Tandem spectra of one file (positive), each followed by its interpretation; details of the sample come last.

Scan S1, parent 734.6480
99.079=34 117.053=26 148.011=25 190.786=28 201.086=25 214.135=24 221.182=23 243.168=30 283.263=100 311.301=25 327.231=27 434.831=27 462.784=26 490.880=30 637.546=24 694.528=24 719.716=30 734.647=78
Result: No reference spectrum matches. Formula: undetermined. By mass alone: 117.053 C5H9O3+. RT = 9.5 min

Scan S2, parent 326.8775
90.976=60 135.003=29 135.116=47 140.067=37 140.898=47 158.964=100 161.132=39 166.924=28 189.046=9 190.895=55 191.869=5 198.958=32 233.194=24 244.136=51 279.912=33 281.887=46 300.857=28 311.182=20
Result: Likely salt cluster ion: C2H4O4Cl2F3Na3K+. This scan alone may not settle the call. RT = 9.4 min

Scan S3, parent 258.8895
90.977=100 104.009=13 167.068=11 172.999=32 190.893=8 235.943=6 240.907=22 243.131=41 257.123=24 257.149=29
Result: Likely inorganic or metal-containing ion. This scan alone may not settle the call. RT = 9.5 min

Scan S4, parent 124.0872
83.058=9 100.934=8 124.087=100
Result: Composition C6H10N3+; not identified further. This scan alone may not settle the call. RT = 9.4 min

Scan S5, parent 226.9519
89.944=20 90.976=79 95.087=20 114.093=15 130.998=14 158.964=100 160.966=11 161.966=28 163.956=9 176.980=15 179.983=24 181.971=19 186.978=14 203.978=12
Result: Likely salt cluster ion: C3HO4F3Na3+. This scan alone may not settle the call. RT = 9.3 min

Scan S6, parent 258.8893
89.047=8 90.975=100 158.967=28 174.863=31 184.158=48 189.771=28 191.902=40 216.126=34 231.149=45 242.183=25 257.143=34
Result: Likely inorganic or metal-containing ion. This scan alone may not settle the call. RT = 9.4 min

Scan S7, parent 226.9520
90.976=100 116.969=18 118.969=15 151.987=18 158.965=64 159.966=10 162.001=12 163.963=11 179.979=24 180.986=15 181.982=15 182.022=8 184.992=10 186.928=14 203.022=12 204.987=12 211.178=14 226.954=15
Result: Likely salt cluster ion: C3HO4F3Na3+. This scan alone may not settle the call. RT = 9.3 min

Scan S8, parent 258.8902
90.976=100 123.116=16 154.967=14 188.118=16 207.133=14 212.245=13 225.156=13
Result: Likely inorganic or metal-containing ion. This scan alone may not settle the call. RT = 9.5 min

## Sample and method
Source: Homo sapiens
Mass spectrometer: maXis
Material: skin swab, Foot
Clinical group: healthy
Time: week 1.5
Treatment: no beauty products
Method: C18 positive ESI, maXis Q-TOF
Study: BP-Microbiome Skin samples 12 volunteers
